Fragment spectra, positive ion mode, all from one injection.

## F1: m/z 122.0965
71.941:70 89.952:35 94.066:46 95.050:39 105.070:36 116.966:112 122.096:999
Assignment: Ion formula probably C8H12N+. Eluted at 15.5 min.

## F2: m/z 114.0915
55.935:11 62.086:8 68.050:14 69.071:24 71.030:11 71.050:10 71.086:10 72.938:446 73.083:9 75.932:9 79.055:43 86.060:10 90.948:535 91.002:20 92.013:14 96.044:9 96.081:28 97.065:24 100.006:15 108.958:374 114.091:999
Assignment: Ion formula probably C6H12NO+. Much of the strong signal is not assigned to this ion. Eluted at 15.5 min.

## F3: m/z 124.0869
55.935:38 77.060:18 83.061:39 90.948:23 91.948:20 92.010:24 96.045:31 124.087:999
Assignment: Ion formula probably C6H10N3+. A better scan would help confirm this. Eluted at 15.6 min.

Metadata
Instrument: Q Exactive
Method: iterative inclusion list acquisition
Material: sewage sludge
Study: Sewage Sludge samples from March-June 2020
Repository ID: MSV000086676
